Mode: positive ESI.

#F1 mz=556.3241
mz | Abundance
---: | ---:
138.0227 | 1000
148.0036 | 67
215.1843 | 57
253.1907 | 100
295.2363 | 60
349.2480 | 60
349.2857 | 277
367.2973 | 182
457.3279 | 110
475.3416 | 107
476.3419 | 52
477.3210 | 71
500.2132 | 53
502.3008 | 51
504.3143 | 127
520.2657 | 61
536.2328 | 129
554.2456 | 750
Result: Tentative composition C29H50NO7S+. A better scan would help confirm this. Confidence 0.74. Observed at 266 s.

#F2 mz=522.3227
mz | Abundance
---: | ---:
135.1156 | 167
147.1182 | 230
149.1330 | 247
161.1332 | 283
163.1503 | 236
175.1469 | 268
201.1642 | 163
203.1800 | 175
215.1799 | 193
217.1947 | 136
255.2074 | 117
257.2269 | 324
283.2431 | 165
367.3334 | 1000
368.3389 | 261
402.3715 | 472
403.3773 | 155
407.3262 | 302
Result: Likely formula C29H51NO7S ([M+H-2H2O]+, ion C29H48NO5S+). A better scan would help confirm this. Confidence 0.74. Observed at 269 s.

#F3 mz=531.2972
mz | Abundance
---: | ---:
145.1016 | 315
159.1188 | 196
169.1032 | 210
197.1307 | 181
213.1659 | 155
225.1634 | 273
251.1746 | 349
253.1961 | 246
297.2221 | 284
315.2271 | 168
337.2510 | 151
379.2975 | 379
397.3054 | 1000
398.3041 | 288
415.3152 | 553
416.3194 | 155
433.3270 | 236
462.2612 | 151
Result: Ion formula C27H47O8S+; adduct and structure open. Class: Steroids and steroid derivatives. Confidence 0.97. Observed at 271 s.

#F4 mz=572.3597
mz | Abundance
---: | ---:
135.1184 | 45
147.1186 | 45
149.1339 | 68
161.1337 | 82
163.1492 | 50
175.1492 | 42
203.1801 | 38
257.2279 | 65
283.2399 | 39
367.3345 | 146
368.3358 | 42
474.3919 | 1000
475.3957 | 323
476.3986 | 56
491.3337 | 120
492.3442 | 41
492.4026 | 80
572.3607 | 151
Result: By mass alone: 163.1492 C12H19+, 149.1339 C11H17+. Observed at 272 s.

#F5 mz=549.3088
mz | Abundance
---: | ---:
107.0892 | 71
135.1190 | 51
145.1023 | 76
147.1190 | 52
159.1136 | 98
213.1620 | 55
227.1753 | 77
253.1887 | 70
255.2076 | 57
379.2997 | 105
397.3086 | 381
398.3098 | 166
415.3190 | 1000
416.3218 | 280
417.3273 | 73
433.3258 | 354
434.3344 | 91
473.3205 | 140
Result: Ion formula C27H49O9S+; adduct and structure open. A better scan would help confirm this. Much of the strong signal is not assigned to this ion. Observed at 274 s.

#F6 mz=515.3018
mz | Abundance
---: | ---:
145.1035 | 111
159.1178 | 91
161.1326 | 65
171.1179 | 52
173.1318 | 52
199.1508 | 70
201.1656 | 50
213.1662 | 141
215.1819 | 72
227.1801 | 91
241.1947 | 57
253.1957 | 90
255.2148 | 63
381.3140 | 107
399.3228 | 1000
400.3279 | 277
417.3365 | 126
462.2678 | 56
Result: Ion formula C27H47O7S+; adduct and structure open. Much of the strong signal is not assigned to this ion. Observed at 282 s.

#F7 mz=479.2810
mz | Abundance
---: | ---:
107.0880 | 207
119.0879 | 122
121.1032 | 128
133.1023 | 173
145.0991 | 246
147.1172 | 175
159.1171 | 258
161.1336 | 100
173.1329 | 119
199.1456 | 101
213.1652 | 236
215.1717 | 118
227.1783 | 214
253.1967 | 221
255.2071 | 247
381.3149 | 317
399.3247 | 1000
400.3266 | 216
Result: Likely formula C27H46O7S ([M+H-2H2O]+, ion C27H43O5S+). Class: Steroids and steroid derivatives. Confidence 0.80. Observed at 285 s.

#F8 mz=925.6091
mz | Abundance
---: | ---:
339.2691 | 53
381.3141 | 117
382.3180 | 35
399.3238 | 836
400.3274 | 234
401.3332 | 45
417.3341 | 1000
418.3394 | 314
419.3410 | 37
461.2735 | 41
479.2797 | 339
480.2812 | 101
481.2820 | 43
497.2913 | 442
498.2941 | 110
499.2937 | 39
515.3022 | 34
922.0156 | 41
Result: Tentatively the lipid PI O-42:6 (C51H89O12P, [M+H]+). Confidence 0.56. Observed at 286 s.

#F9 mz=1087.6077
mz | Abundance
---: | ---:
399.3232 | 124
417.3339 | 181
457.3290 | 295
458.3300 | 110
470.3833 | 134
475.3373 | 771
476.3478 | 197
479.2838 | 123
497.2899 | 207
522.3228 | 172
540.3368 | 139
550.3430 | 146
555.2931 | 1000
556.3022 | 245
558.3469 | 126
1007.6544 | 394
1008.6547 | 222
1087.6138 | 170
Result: Ion formula C54H96NaO16S2+; adduct and structure open. Confidence 0.97. Observed at 289 s.

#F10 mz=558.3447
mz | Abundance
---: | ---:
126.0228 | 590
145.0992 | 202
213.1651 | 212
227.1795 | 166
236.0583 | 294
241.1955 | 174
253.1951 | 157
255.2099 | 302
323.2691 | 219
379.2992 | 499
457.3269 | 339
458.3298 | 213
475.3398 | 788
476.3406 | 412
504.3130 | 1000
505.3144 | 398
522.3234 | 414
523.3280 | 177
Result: Precursor loses 2 H2O to 522.3234, 3 H2O to 504.3130. Tentatively CC(CCCC(C)C1CCC2C3C(O)CC4CC(O)CCC4(C)C3CC(O)C12C)C(=O)NCCS(=O)(=O)O or a related isomer (C29H51NO7S, [M+H]+). Confidence 0.50. Observed at 294 s.
Candidates for C29H51NO7S [M+H]+, with the chance of each: CC(CCCC(C)C1CCC2C3C(O)CC4CC(O)CCC4(C)C3CC(O)C12C)C(=O)NCCS(=O)(=O)O 39%; something else 61%

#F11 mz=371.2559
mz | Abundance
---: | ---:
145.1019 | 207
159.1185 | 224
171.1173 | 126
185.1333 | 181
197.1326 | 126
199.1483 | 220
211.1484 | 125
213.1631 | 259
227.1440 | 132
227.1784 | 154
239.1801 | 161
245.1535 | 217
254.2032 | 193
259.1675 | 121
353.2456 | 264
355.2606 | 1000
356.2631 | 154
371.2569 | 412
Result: Precursor loses H2O to 353.2456. Ion formula C24H35O3+; adduct and structure open. Class: Steroids and steroid derivatives. Confidence 1.00. Observed at 294 s.
Candidates for C24H38O5 [M+H-2H2O]+, with the chance of each: CC(CCC(=O)O)C1CCC2C3C(=CC(O)C12C)C1(C)CCC(O)CC1CC3O 13%; something else 87%

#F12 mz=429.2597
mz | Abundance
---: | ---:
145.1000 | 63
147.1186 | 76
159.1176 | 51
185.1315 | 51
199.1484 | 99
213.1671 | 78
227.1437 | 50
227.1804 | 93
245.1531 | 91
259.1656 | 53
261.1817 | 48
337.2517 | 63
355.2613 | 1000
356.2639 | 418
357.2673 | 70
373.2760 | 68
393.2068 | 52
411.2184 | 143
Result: Precursor loses C2H2O3 to 355.2613. Likely formula C24H38O5 ([M+Na]+, ion C24H38NaO5+). This ion alone may not settle the call. Confidence 0.70. Observed at 295 s.

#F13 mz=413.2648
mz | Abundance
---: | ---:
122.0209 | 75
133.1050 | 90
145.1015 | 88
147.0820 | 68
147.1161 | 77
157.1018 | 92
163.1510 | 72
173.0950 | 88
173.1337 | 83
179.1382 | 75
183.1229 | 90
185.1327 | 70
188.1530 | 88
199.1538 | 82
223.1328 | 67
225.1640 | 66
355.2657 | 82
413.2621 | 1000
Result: Tentative composition C24H38NaO4+. A better scan would help confirm this. Observed at 317 s.

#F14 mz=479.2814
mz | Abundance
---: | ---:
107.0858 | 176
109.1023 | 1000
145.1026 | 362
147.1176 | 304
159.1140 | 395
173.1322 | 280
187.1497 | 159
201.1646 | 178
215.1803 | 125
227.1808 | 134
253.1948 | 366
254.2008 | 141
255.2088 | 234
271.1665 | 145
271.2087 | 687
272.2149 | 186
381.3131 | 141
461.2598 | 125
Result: Tentative composition C27H43O5S+. A better scan would help confirm this. Confidence 0.88. Observed at 318 s.

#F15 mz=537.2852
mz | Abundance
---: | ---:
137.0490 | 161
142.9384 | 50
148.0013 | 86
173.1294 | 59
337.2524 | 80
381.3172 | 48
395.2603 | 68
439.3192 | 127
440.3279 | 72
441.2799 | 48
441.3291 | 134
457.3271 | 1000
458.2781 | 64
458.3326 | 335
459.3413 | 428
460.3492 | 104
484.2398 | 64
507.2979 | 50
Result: Ion formula C27H46NaO7S+; adduct and structure open. Observed at 319 s.

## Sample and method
Source given for the study: animalia
Instrument: maXis
Preparation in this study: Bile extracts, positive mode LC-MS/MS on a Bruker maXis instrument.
Method: positive mode LC-MS/MS, maXis
Material: bile
Project: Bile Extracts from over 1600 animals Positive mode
